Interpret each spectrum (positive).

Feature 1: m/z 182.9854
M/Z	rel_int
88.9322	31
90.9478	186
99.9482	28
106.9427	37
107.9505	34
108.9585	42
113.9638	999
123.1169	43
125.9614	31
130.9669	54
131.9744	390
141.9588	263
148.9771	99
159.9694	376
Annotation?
Likely inorganic or metal-containing ion. (p = 0.80). It comes off at 7.4 min.

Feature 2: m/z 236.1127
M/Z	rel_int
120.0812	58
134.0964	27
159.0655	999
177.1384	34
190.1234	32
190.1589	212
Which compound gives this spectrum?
[M+NH4]+ of C9H14O6; best candidate, uncertain: triacetin, CC(=O)OCC(COC(C)=O)OC(C)=O. (p = 0.53). It comes off at 7.3 min.
Structure candidates for C9H14O6 [M+NH4]+, most likely first: triacetin, CC(=O)OCC(COC(C)=O)OC(C)=O, p=0.53 | something else, p=0.47
Assigned peaks: 159.0655: C7H11O4+ (C2H7NO2 lost)

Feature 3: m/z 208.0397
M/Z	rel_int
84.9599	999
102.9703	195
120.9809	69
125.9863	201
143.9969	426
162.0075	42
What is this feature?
Likely calcium adduct ion: CaC7H10N3O2+. (p = 0.80). It comes off at 8.1 min.

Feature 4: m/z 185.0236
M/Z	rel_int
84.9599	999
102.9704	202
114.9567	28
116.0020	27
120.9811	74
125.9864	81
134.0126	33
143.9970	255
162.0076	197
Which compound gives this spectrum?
Likely calcium adduct ion: CaC5H9N2O3+. (p = 0.93). It comes off at 7.3 min.

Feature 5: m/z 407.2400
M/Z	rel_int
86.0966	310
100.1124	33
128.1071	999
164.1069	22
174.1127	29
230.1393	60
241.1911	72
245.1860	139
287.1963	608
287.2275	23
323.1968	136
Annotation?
Mass differences fit C6H10O5 to 245.1860. Low-mass fragments fit 86.0966 C5H12N+. Formula candidates: C18H35N2O8+ 0.24. It comes off at 7.5 min.

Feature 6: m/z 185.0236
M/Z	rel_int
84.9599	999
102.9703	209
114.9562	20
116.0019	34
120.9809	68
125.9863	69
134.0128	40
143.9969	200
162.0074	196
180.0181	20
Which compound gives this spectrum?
Likely calcium adduct ion: CaC5H9N2O3+. (p = 0.93). It comes off at 9.2 min.

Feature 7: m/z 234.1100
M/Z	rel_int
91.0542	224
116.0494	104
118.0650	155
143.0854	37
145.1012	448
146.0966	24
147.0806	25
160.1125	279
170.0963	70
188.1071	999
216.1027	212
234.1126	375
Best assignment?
Ion C13H16NO3+, likely [M+H]+ of C13H15NO3; structure open. (p = 0.82). It comes off at 8.9 min.
Assigned peaks: 234.1126: precursor | 216.1027: C13H14NO2+ (H2O lost) | 188.1071: C12H14NO+ (CH2O2 lost) | 170.0963: C12H12N+ (CH2O2 + H2O lost) | 160.1125: C11H14N+ (C2H2O3 lost) | 145.1012: C11H13+ (C2H3NO3 lost) | 118.0650: C8H8N+ (C5H8O3 lost) | 116.0494: C8H6N+ (C5H10O3 lost) | 91.0542: C7H7+ (C6H9NO3 lost)

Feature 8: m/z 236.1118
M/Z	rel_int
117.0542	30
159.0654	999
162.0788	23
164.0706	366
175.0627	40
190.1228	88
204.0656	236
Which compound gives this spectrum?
Best ion formula, uncertain: C9H18NO6+. (p = 0.47). It comes off at 8.7 min.
Assigned peaks: 164.0706: C9H10NO2+ (H8O4 lost) | 159.0654: C7H11O4+ (C2H7NO2 lost)

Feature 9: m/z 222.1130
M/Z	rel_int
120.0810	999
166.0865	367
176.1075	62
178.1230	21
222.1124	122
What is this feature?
Likely 3-phenyl-2-(propanoylamino)propanoic acid, CCC(=O)NC(Cc1ccccc1)C(=O)O (C12H15NO3, [M+H]+). Class: Carboxylic acids and derivatives. (p = 0.74). It comes off at 7.7 min.
Structure candidates for C12H15NO3 [M+H]+, most likely first: 3-phenyl-2-(propanoylamino)propanoic acid, CCC(=O)NC(Cc1ccccc1)C(=O)O, p=0.74 | something else, p=0.26
Assigned peaks: 222.1124: precursor | 176.1075: C11H14NO+ (CH2O2 lost) | 166.0865: C9H12NO2+ (piece *NC(Cc1ccccc1)C(=O)O) | 120.0810: C8H10N+ phenylalanine immonium

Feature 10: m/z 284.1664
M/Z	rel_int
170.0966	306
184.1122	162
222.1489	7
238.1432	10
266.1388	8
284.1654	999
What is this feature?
Best ion formula, uncertain: C18H22NO2+. (p = 0.77). It comes off at 9.1 min.
Assigned peaks: 284.1654: precursor | 184.1122: C13H14N+ (C5H8O2 lost) | 170.0966: C12H12N+ (C6H10O2 lost)

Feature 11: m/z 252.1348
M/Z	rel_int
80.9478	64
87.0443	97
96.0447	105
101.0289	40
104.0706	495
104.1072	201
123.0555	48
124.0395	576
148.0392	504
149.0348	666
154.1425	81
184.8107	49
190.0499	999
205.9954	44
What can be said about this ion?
Formula candidates: C12H18N3O3+ 0.59. The first would be C12H17N3O3 as [M+H]+. Under C12H18N3O3+: assigned ions: 149.0348 C7H5N2O2+, 148.0392 C8H6NO2+, 124.0395 C6H6NO2+, 123.0555 C6H7N2O+, 104.1072 C5H14NO+, 104.0706 C4H10NO2+, 96.0447 C5H6NO+, 87.0443 C4H7O2+. It comes off at 7.4 min.

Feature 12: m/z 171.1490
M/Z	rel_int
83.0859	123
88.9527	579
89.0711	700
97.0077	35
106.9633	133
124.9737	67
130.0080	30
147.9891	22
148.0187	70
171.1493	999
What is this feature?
Ion C9H19N2O+, likely [M+H]+ of C9H18N2O; structure open. (p = 0.82). It comes off at 9.7 min.
Assigned peaks: 171.1493: precursor | 89.0711: C3H9N2O+ (C6H10 lost) | 83.0859: C6H11+ (C3H8N2O lost)

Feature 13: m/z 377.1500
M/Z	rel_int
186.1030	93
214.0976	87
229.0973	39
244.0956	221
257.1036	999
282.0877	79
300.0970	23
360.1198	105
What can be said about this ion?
Formula candidates: C20H20F3N2O2+ 0.23. It comes off at 7.3 min.

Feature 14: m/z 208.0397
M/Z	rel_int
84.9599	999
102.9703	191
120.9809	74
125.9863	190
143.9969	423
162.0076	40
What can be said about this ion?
Likely calcium adduct ion: CaC7H10N3O2+. (p = 0.80). It comes off at 8.8 min.

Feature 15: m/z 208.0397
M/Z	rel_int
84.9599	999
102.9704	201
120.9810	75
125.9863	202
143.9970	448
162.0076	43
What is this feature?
Likely calcium adduct ion: CaC7H10N3O2+. (p = 0.80). It comes off at 8.4 min.

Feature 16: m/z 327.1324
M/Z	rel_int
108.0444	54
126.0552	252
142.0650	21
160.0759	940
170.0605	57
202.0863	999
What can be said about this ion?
Best ion formula, uncertain: C18H19N2O4+. (p = 0.69). It comes off at 7.3 min.
Assigned peaks: 202.0863: C12H12NO2+ (C6H7NO2 lost) | 170.0605: C11H8NO+ (C7H11NO3 lost) | 160.0759: C10H10NO+ (C8H9NO3 lost) | 126.0552: C6H8NO2+ | 108.0444: C6H6NO+

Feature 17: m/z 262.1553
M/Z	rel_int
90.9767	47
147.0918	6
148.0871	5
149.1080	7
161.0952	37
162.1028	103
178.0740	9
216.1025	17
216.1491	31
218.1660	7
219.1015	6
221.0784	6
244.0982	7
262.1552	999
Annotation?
Best ion formula, uncertain: C14H20N3O2+. (p = 0.78). It comes off at 7.5 min.
Structure candidates for C14H19N3O2 [M+H]+, most likely first: 5-(2-amino-5,6-dimethyl-1H-benzimidazol-1-yl)pentanoic acid, Cc1cc2nc(N)n(CCCCC(=O)O)c2cc1C, p=0.28 | something else, p=0.72
Assigned peaks: 262.1552: precursor | 218.1660: C13H20N3+ (CO2 lost) | 216.1491: C13H18N3+ (CH2O2 lost) | 216.1025: C13H14NO2+ (CH6N2 lost) | 162.1028: C9H12N3+ (C5H8O2 lost) | 149.1080: C9H13N2+ (C5H7NO2 lost) | 148.0871: C8H10N3+ (C6H10O2 lost) | 147.0918: C9H11N2+ (C5H9NO2 lost)

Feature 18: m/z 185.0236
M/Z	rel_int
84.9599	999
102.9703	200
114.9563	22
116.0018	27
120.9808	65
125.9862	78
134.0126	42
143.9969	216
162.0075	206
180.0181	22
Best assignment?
Likely calcium adduct ion: CaC5H9N2O3+. (p = 0.93). It comes off at 8.1 min.

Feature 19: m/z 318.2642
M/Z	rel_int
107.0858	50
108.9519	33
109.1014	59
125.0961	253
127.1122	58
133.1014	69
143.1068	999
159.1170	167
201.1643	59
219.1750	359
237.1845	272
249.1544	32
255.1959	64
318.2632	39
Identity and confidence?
Best ion formula, uncertain: C17H36NO4+. (p = 0.70). It comes off at 8.6 min.
Assigned peaks: 318.2632: precursor | 255.1959: C15H27O3+ (C2H9NO lost) | 237.1845: C15H25O2+ (C2H11NO2 lost) | 219.1750: C15H23O+ (C2H13NO3 lost) | 201.1643: C15H21+ (C2H15NO4 lost) | 159.1170: C12H15+ (C5H21NO4 lost) | 143.1068: C8H15O2+ (C9H21NO2 lost) | 133.1014: C10H13+ (C7H23NO4 lost) | 127.1122: C8H15O+ (C9H21NO3 lost) | 125.0961: C8H13O+ (C9H23NO3 lost) | 109.1014: C8H13+ | 107.0858: C8H11+

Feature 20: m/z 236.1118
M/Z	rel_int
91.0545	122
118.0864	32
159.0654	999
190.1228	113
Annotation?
Likely triacetin, CC(=O)OCC(COC(C)=O)OC(C)=O (C9H14O6, [M+NH4]+). (p = 0.86). It comes off at 9.1 min.
Structure candidates for C9H14O6 [M+NH4]+, most likely first: triacetin, CC(=O)OCC(COC(C)=O)OC(C)=O, p=0.86 | 1,1-diacetyloxypropan-2-yl acetate, CC(=O)OC(C)C(OC(C)=O)OC(C)=O, p=0.04 | something else, p=0.10
Assigned peaks: 159.0654: C7H11O4+ (C2H7NO2 lost) | 91.0545: C7H7+ (C2H11NO6 lost)

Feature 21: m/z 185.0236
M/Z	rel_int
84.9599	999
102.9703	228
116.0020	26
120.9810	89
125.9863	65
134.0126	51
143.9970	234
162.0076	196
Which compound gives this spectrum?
Likely calcium adduct ion: CaC5H9N2O3+. (p = 0.93). It comes off at 8.9 min.

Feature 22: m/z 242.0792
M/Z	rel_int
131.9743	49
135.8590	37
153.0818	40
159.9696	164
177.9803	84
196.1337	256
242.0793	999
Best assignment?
Ion formula C12H13NNaO3+; adduct and structure open. Another ion of the same compound would help confirm this. It comes off at 8.7 min.

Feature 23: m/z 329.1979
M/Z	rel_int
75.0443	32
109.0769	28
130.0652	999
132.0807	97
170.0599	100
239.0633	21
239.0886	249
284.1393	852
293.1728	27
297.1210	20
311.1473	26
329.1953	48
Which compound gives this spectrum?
Mass differences fit C2H7N to 284.1393. Formula candidates: C18H25N4O2+ 0.54. The first would be C18H24N4O2 as [M+H]+. Under C18H25N4O2+: assigned ions: 284.1393 C16H18N3O2+, 170.0599 C11H8NO+, 132.0807 C9H10N+, 130.0652 C9H8N+. It comes off at 7.6 min.

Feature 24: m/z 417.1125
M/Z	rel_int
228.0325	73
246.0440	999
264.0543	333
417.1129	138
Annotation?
Formula candidates: C20H21N2O6S+ 0.34. It comes off at 9.3 min.

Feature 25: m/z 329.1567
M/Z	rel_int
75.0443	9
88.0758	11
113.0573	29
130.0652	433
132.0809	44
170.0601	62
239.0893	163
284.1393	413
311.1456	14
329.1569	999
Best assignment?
Best ion formula, uncertain: C14H26NaO7+. This scan alone may not settle the call. It comes off at 7.6 min.

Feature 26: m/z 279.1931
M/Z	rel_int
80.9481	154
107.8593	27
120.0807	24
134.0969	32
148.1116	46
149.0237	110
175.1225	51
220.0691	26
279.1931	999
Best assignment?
No confident match or formula. It comes off at 8.2 min.

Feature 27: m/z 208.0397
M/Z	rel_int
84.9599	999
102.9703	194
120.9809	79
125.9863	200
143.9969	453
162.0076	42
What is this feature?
Likely calcium adduct ion: CaC7H10N3O2+. (p = 0.80). It comes off at 9.1 min.

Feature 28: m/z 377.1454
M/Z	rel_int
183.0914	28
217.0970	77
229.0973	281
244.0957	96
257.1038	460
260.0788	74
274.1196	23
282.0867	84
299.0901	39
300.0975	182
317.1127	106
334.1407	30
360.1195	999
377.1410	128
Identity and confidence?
Likely Riboflavin, Cc1cc2nc3c(=O)[nH]c(=O)nc-3n(CC(O)C(O)C(O)CO)c2cc1C (C17H20N4O6, [M+H]+). Class: Pteridines and derivatives. (p = 0.83). It comes off at 7.5 min.
Structure candidates for C17H20N4O6 [M+H]+, most likely first: Riboflavin, Cc1cc2nc3c(=O)[nH]c(=O)nc-3n(CC(O)C(O)C(O)CO)c2cc1C, p=0.83 | something else, p=0.17
Assigned peaks: 360.1195: C17H18N3O6+ (NH3 lost) | 317.1127: C16H17N2O5+ (CH4N2O lost) | 300.0975: C15H14N3O4+ (C2H7NO2 lost) | 282.0867: C15H12N3O3+ (C2H9NO3 lost) | 229.0973: C13H13N2O2+ (C4H8N2O4 lost) | 217.0970: C12H13N2O2+ (C5H8N2O4 lost)

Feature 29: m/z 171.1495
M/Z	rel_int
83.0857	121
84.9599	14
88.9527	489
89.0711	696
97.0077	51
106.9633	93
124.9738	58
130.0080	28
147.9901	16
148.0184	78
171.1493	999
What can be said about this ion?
Ion C9H19N2O+, likely [M+H]+ of C9H18N2O; structure open. This scan alone may not settle the call. (p = 0.78). It comes off at 7.9 min.
Assigned peaks: 171.1493: precursor | 89.0711: C3H9N2O+ (C6H10 lost) | 83.0857: C6H11+ (C3H8N2O lost)

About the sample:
Organism: Fusarium culmorum and Serratia plymuthica
Acquired on: Q-Exactive
Preparation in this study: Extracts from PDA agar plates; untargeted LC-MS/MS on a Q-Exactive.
This injection: medium: PDA agar; treatment: co-culture interaction zone
Dataset: Fusarium - Serratia Interaction
MassIVE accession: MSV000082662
